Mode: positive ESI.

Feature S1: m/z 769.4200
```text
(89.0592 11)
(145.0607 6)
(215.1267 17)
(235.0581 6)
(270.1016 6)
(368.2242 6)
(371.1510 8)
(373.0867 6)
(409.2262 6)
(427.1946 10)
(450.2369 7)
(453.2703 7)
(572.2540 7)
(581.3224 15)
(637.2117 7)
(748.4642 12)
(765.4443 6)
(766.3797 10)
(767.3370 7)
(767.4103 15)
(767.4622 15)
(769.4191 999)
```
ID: Tentative composition C34H66NaO17+. This ion alone may not settle the call. Observed at 222 s.

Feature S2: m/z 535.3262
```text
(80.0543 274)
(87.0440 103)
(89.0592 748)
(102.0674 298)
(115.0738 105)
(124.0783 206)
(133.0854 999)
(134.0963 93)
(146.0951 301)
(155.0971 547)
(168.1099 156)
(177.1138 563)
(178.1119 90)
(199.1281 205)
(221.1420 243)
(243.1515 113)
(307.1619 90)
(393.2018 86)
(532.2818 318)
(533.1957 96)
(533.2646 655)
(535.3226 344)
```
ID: Tentative composition C30H47O8+. A better scan would help confirm this. Observed at 223 s.

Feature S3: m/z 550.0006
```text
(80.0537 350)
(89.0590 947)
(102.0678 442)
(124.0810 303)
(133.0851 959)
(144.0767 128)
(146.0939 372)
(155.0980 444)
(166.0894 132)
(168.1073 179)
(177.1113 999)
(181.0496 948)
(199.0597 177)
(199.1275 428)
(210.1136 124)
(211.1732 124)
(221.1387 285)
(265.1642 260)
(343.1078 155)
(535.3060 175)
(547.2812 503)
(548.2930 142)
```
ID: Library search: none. No formula scored well. Small ions: 89.0590 C4H9O2+. Observed at 224 s.

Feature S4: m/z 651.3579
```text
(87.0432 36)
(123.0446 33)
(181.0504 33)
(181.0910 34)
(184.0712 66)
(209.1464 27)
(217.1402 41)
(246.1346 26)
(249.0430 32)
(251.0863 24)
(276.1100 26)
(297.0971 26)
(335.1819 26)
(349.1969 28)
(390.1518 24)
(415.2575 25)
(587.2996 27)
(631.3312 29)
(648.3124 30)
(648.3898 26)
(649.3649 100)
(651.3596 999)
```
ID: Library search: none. No formula scored well. Small ions: 123.0446 C7H7O2+, 87.0432 C4H7O2+. Observed at 227 s.

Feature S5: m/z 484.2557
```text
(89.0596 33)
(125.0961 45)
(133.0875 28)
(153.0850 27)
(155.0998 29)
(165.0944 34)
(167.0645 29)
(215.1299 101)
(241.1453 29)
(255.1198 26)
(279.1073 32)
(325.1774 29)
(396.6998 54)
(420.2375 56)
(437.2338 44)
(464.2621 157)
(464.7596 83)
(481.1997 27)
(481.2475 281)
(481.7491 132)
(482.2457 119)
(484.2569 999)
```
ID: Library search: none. No formula scored well. Precursor loses CH2O2 + H2O to 420.2375. Small ions: 125.0961 C8H13O+, 89.0596 C4H9O2+. Observed at 229 s.

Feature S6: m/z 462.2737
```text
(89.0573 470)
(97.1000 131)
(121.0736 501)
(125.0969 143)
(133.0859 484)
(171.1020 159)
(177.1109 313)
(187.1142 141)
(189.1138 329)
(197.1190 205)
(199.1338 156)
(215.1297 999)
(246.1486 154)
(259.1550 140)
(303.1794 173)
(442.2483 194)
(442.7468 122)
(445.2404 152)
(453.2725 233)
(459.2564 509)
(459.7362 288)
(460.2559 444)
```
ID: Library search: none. No formula scored well. Small ions: 171.1020 C9H15O3+, 133.0859 C6H13O3+. Observed at 230 s.

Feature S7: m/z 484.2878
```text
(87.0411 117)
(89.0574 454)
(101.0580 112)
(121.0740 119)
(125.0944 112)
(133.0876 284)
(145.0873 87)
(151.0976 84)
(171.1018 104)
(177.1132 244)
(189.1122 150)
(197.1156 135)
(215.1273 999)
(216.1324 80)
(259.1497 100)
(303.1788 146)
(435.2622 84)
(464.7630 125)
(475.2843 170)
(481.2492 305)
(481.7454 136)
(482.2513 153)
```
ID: Tentative composition C25H42NO8+. A better scan would help confirm this. Observed at 231 s.

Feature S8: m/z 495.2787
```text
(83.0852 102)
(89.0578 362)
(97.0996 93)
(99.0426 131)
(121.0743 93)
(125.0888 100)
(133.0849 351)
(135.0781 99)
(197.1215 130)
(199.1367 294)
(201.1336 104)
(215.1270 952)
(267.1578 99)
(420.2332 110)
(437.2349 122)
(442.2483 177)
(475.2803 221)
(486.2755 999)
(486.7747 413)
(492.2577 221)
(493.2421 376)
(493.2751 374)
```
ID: Tentative composition C23H43O11+. A better scan would help confirm this. Some main peaks are unassigned, so the spectrum may be mixed. Observed at 232 s.

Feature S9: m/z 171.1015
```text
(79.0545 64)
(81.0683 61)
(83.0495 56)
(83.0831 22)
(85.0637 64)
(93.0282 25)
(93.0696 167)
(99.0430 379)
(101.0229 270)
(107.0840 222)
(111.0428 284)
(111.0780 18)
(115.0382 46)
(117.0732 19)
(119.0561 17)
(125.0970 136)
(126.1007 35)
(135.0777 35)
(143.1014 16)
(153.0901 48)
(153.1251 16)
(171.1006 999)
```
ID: Likely formula C9H14O3 ([M+H]+, ion C9H15O3+). A better scan would help confirm this. Observed at 232 s.
Candidates for C9H14O3 [M+H]+, with the chance of each: 0.10 4-methoxy-2-propyl-2,3-dihydropyran-6-one, CCCC1CC(OC)=CC(=O)O1; 0.90 something else
Fragment ions: 171.1006: C9H15O3+ (precursor); 153.0901: C9H13O2+ loss of H2O; 115.0382: C5H7O3+ loss of C4H8; 101.0229: C4H5O3+ loss of C5H10; 99.0430: C5H7O2+ loss of C4H8O; 93.0696: C7H9+ loss of C2H6O3; 85.0637: C5H9O+ loss of C4H6O2; 83.0495: C5H7O+ loss of C4H8O2; 79.0545: C6H7+ loss of C3H8O3

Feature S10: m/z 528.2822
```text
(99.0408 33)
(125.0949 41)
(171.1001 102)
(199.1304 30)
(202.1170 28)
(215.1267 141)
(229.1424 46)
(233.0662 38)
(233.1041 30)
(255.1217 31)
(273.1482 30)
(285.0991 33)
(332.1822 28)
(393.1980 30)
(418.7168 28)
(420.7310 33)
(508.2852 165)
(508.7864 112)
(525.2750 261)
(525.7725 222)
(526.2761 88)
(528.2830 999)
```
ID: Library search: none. No formula scored well. Observed at 233 s.

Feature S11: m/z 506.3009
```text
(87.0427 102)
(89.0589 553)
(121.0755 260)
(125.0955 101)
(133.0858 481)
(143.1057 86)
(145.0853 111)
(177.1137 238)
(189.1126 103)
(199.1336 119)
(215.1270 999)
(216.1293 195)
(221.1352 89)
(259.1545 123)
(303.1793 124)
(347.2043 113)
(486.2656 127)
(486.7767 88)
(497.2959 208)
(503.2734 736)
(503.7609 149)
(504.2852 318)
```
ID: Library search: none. No formula scored well. Small ions: 133.0858 C6H13O3+, 121.0755 C7H9N2+, 89.0589 C4H9O2+. Observed at 233 s.

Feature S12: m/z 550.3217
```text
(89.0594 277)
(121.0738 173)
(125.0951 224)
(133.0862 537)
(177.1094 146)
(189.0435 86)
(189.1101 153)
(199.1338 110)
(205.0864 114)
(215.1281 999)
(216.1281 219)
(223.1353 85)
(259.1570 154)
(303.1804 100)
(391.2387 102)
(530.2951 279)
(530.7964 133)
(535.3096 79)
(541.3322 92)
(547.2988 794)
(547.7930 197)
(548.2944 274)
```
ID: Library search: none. No formula scored well. Small ions: 133.0862 C6H13O3+, 89.0594 C4H9O2+. Observed at 236 s.

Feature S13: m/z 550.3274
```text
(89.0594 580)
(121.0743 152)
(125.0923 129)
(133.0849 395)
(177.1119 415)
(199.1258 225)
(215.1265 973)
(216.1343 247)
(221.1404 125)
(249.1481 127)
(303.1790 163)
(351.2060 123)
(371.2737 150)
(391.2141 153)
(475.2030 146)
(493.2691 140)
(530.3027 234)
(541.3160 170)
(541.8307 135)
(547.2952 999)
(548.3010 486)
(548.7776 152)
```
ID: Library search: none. No formula scored well. Small ions: 89.0594 C4H9O2+. Observed at 237 s.

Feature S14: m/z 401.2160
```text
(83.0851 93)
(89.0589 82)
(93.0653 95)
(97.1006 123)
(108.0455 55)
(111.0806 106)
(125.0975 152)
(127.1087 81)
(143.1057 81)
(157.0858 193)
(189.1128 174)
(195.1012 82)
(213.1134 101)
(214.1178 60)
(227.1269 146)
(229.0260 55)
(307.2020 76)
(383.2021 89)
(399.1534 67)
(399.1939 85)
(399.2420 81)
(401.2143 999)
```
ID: Tentative composition C20H33O8+. Observed at 237 s.

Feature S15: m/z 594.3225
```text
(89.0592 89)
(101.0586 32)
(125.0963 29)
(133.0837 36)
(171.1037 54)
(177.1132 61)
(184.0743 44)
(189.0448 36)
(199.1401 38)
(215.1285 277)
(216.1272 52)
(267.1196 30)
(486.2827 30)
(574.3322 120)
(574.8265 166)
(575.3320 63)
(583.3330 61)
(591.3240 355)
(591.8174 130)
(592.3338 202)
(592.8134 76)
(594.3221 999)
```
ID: Tentative composition C24H49N3NaO12+. This ion alone may not settle the call. Observed at 238 s.

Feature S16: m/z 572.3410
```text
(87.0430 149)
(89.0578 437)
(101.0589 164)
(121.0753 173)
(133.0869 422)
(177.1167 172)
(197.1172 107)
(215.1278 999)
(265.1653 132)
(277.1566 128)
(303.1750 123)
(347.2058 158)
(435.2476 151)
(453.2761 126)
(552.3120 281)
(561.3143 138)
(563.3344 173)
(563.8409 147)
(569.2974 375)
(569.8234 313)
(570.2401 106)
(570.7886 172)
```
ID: Tentative composition C24H50N3O12+. A better scan would help confirm this. Observed at 238 s.

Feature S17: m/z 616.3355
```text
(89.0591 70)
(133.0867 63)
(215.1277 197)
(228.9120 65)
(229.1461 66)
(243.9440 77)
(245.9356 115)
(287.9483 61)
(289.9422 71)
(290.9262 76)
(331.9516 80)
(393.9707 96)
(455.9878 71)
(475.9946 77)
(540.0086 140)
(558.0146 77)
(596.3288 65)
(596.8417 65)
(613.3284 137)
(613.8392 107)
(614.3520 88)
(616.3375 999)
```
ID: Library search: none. No formula scored well. Precursor loses HF to 596.3288. Small ions: 89.0591 C4H9O2+. Observed at 239 s.

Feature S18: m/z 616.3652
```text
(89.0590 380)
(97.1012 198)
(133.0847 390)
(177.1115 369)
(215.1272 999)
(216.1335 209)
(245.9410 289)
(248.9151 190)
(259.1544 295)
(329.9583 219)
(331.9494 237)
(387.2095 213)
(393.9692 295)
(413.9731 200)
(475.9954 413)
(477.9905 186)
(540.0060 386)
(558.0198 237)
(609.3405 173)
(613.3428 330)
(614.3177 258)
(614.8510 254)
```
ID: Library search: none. No formula scored well. Small ions: 97.1012 C7H13+, 89.0590 C4H9O2+. Observed at 240 s.

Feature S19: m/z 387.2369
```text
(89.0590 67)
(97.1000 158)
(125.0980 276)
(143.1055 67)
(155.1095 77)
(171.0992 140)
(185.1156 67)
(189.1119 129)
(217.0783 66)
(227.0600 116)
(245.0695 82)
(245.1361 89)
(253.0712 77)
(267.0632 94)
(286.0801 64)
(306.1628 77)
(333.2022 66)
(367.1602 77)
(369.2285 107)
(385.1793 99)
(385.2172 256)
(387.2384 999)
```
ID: Composition C20H35O7+; not identified further. A better scan would help confirm this. Observed at 241 s.

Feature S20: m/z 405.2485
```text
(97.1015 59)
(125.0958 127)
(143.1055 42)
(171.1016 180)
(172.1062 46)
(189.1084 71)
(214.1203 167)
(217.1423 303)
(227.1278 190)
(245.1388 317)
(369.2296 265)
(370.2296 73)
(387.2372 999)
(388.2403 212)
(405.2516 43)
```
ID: Tentative composition C20H37O8+. Observed at 242 s.
Fragment ions: 405.2516: C20H37O8+ (precursor); 387.2372: C20H35O7+ loss of H2O; 245.1388: C12H21O5+; 227.1278: C12H19O4+; 217.1423: C11H21O4+; 171.1016: C9H15O3+; 143.1055: C8H15O2+; 125.0958: C8H13O+; 97.1015: C7H13+

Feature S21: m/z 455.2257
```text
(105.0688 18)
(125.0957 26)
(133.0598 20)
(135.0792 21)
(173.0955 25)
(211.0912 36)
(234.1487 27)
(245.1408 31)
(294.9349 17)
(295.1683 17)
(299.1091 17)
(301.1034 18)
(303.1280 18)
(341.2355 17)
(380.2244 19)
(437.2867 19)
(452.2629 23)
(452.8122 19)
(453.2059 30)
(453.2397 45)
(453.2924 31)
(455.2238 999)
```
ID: Tentative composition C21H36NaO9+. A better scan would help confirm this. Observed at 249 s.

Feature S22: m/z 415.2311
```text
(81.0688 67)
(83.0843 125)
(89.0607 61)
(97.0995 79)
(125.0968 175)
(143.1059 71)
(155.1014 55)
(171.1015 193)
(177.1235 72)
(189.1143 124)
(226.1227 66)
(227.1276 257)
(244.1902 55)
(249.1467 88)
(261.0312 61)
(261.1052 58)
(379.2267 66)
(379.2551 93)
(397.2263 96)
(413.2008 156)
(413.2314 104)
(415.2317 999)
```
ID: Tentative composition C21H35O8+. This ion alone may not settle the call. Observed at 252 s.
